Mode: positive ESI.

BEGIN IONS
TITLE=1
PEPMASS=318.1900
95.086 13 C7H11+
97.065 33 C6H9O+
99.044 58 C5H7O2+
101.060 14 C5H9O2+
102.091 100
103.095 45
104.096 5
109.100 5 C8H13+
111.081 4 C7H11O+
113.060 13 C6H9O2+
115.075 18 C6H11O2+
123.080 10 C8H11O+
123.117 28 C9H15+
124.120 23
125.060 5 C7H9O2+
137.096 7 C9H13O+
157.086 25 C8H13O3+
END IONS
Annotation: Best ion formula, uncertain: C15H28NO6+. (p = 0.50). tR 4.8 min.

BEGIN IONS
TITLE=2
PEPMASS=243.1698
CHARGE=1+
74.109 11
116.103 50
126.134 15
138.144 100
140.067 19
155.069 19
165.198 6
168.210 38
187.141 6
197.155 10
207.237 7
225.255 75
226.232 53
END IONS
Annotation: Ion formula C12H23N2O3+; adduct and structure open. A better scan would help confirm this. Much of the strong signal is not assigned to this ion. tR 4.8 min.

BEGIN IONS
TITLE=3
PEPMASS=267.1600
95.085 2 C7H11+
97.065 2 C6H9O+
99.080 2 C6H11O+
109.065 6 C7H9O+
111.080 3 C7H11O+
113.060 6 C6H9O2+
121.101 9 C9H13+
123.080 27 C8H11O+
125.096 4 C8H13O+
135.080 3 C9H11O+
137.096 4 C9H13O+
139.075 5 C8H11O2+
140.107 8
141.091 2 C8H13O2+
149.096 2 C10H13O+
153.091 2 C9H13O2+
161.132 4 C12H17+
163.112 6 C11H15O+
165.091 2 C10H13O2+
167.106 2 C10H15O2+
169.086 32 C9H13O3+ loss of C6H10O
185.132 3 C14H17+ loss of CH6O4
189.127 3 C13H17O+ loss of C2H6O3
191.107 3 C12H15O2+ loss of C3H8O2
193.084 5
193.122 3 C12H17O2+ loss of C3H6O2
203.143 6 C14H19O+ loss of CH2O2 + H2O
207.138 14 C13H19O2+ loss of C2H4O2
209.117 17 C12H17O3+ loss of C3H6O
221.153 5 C14H21O2+ loss of CH2O2
225.148 3 C13H21O3+ loss of C2H2O
231.137 6 C15H19O2+ loss of 2 H2O
249.112 3
249.147 9 C15H21O3+ loss of H2O
249.181 4
267.157 100 precursor
END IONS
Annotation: Ion C15H23O4+, likely [M+H]+ of C15H22O4; structure open. (p = 0.87). tR 4.9 min.

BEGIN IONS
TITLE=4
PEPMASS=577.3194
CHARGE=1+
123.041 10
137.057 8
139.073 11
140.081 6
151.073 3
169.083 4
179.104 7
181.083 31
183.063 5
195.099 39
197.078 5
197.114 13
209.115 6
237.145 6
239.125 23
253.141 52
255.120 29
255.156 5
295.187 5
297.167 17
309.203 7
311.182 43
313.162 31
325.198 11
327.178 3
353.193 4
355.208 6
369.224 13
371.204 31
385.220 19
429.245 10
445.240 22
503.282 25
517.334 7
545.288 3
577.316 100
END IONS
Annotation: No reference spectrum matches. Candidate ion formulas, none certain: C26H50NaO12+, score 0.08. tR 4.9 min.

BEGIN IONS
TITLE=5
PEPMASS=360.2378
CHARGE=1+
92.078 6
93.070 21 C7H9+
95.086 24 C7H11+
97.065 63 C6H9O+
99.044 69 C5H7O2+
99.080 7 C6H11O+
101.060 14 C5H9O2+
107.085 12 C8H11+
107.936 6
109.101 11 C8H13+
111.080 42 C7H11O+
113.059 8 C6H9O2+
115.075 11 C6H11O2+
120.837 6
121.101 27 C9H13+
123.080 85 C8H11O+
123.117 13 C9H15+
125.059 100 C7H9O2+
135.116 16 C10H15+
137.095 12 C9H13O+
139.075 45 C8H11O2+
141.090 7 C8H13O2+
151.112 7 C10H15O+
159.117 7 C12H15+
161.095 20 C11H13O+
165.090 10 C10H13O2+
169.086 14 C9H13O3+
179.107 9 C11H15O2+
187.110 11
234.156 7
263.162 7 C16H23O3+ loss of C2H11NO3
270.206 55 C15H28NO3+ loss of C3H6O3
271.192 12 C18H25NO+•
279.156 9
309.988 6
338.385 7
END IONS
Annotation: Best ion formula, uncertain: C18H34NO6+. (p = 0.63). tR 4.9 min.

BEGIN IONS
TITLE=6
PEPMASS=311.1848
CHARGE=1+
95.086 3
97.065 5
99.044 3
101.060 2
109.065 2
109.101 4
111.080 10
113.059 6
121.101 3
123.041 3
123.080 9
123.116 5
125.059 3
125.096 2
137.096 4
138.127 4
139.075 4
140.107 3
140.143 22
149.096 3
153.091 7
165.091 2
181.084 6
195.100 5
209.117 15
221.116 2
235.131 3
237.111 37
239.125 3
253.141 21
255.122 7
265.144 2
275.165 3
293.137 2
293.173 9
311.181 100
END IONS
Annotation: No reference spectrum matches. No confident formula. Precursor loses C4H8 to 255.122. By mass alone: 149.096 C10H13O+, 140.143 C9H18N+, 138.127 C9H16N+, 125.096 C8H13O+, 123.116 C9H15+, 121.101 C9H13+, 109.101 C8H13+, 95.086 C7H11+. tR 4.9 min.

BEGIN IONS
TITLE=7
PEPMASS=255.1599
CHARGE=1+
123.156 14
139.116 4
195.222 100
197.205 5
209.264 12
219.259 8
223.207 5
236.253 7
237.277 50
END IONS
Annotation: Best ion formula, uncertain: C14H23O4+. A better scan would help confirm this. Much of the strong signal is not assigned to this ion. tR 4.9 min.

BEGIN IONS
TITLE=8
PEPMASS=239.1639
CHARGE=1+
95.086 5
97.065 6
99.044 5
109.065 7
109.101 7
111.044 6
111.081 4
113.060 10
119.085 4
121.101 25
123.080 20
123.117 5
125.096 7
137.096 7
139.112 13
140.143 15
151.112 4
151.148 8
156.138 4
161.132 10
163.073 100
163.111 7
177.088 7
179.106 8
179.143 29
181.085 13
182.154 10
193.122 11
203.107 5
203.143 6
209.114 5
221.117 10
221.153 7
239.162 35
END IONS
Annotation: Ion formula C14H23O3+; adduct and structure open. tR 4.9 min.

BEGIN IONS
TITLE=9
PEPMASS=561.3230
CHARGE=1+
123.041 12 C5H8NaO2+
137.057 14 C6H10NaO2+
139.073 17 C6H12NaO2+
140.081 9
179.104 8 C9H16NaO2+
181.083 40 C8H14NaO3+
183.062 5 C7H12NaO4+
195.099 68 C9H16NaO3+
197.078 6 C8H14NaO4+
197.115 24 C9H18NaO3+
235.130 7 C12H20NaO3+
237.146 6 C12H22NaO3+
239.125 47 C11H20NaO4+
253.141 94 C12H22NaO4+
255.120 15 C11H20NaO5+
255.156 19 C12H24NaO4+
293.172 9 C15H26NaO4+
295.152 4 C14H24NaO5+
297.167 44 C14H26NaO5+
309.203 10 C16H30NaO4+
311.182 100 C15H28NaO5+
313.162 11 C14H26NaO6+
351.215 5 C18H32NaO5+
353.195 5 C17H30NaO6+
355.208 34 C17H32NaO6+
369.224 72 C18H34NaO6+
371.204 11 C17H32NaO7+
413.250 12 C20H38NaO7+
427.266 22
429.245 28 C20H38NaO8+
441.283 5
487.287 27
561.325 29 precursor
END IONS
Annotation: Best ion formula, uncertain: C26H50NaO11+. (p = 0.59). tR 5.0 min.

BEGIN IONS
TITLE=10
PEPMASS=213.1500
93.070 4 C7H9+
95.086 7 C7H11+
96.081 4
97.065 17 C6H9O+
98.096 28
107.085 9 C8H11+
109.101 14 C8H13+
110.060 5
111.080 7 C7H11O+
112.112 22
113.060 4 C6H9O2+
115.075 11 C6H11O2+ loss of C6H10O
121.101 12 C9H13+ loss of C3H8O3
123.080 4 C8H11O+ loss of C4H10O2
123.117 6 C9H15+ loss of C3H6O3
125.060 9 C7H9O2+ loss of C5H12O
125.096 5 C8H13O+ loss of C4H8O2
137.096 6 C9H13O+ loss of C3H8O2
138.127 15
139.075 9 C8H11O2+ loss of C4H10O
139.111 9 C9H15O+ loss of C3H6O2
149.132 37 C11H17+ loss of CH2O2 + H2O
153.091 9 C9H13O2+ loss of C3H8O
153.138 52
167.106 4 C10H15O2+ loss of C2H6O
167.143 60 C11H19O+ loss of CH2O2
168.138 16
177.091 6
177.128 7 C12H17O+ loss of 2 H2O
185.096 6
185.132 5
185.153 48 C11H21O2+ loss of CO
195.066 4
195.102 6
195.138 19 C12H19O2+ loss of H2O
213.148 100 precursor
END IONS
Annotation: Ion C12H21O3+, likely [M+H]+ of C12H20O3; structure open. (p = 0.72). tR 5.0 min.

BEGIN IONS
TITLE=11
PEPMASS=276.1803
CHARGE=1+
91.996 5
97.066 5
111.080 16 C7H11O+
113.059 17 C6H9O2+
125.096 7 C8H13O+
127.075 10 C7H11O2+
131.070 100 C6H11O3+
137.097 6
143.106 10 C8H15O2+
147.076 9
149.059 7 C9H9O2+
153.091 7
153.161 5
159.111 4
164.150 5
167.071 5
167.107 8 C10H15O2+
181.083 6
185.117 26 C10H17O3+ loss of C3H9NO2
210.075 5
213.112 33 C11H17O4+ loss of C2H9NO
230.095 10
258.147 9
259.117 20
END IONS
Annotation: Best ion formula, uncertain: C13H26NO5+. This ion alone may not settle the call. (p = 0.84). tR 5.1 min.

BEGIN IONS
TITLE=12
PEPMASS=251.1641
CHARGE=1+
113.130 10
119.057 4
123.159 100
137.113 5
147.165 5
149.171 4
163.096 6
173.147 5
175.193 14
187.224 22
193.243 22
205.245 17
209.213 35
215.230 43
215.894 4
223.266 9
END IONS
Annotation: Ion formula C15H23O3+; adduct and structure open. A better scan would help confirm this. Much of the strong signal is not assigned to this ion. tR 5.1 min.

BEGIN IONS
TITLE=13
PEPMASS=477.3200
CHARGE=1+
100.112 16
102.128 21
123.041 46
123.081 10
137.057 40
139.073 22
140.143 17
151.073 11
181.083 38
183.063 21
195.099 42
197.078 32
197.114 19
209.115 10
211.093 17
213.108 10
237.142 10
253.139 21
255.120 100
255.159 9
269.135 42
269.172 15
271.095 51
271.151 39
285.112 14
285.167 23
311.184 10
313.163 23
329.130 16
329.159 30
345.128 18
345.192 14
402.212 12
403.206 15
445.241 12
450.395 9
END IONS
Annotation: Best ion formula, uncertain: C28H45O6+. A better scan would help confirm this. Much of the strong signal is not assigned to this ion. tR 5.1 min.

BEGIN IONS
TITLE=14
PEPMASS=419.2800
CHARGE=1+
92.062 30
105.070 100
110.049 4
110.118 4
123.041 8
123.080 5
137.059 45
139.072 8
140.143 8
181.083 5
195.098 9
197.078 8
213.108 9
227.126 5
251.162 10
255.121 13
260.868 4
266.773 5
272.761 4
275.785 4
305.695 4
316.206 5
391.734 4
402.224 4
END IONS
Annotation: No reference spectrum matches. No confident formula. By mass alone: 140.143 C9H18N+, 105.070 C8H9+. tR 5.1 min.

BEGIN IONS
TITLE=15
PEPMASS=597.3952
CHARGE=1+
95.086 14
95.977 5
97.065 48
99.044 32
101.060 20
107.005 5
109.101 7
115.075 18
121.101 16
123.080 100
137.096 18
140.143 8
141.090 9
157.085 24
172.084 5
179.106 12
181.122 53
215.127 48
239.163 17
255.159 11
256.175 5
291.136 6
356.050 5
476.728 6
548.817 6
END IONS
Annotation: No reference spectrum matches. Candidate ion formulas, none certain: C33H57O9+, score 0.11. By mass alone: 140.143 C9H18N+, 137.096 C9H13O+, 121.101 C9H13+, 109.101 C8H13+, 95.086 C7H11+. tR 5.1 min.

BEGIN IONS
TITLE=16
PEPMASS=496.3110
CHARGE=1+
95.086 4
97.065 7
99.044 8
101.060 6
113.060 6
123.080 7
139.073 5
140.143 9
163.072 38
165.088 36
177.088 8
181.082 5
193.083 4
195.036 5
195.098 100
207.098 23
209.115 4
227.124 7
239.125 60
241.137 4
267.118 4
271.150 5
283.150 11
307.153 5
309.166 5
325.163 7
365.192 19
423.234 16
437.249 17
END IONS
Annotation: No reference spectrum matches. No confident formula. By mass alone: 140.143 C9H18N+, 101.060 C5H9O2+, 97.065 C6H9O+. tR 5.2 min.

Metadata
Species: Homo sapiens
Instrument: LTQ Orbitrap Velos
Study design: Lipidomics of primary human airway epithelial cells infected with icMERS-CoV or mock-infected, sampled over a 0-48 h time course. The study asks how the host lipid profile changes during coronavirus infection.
Sample metadata: method: lipidomics LC-MS/MS positive mode, HSS T3 column, LTQ Orbitrap Velos; time: 48 h; treatment: icMERS-CoV infection; material: primary human airway epithelial cells
Data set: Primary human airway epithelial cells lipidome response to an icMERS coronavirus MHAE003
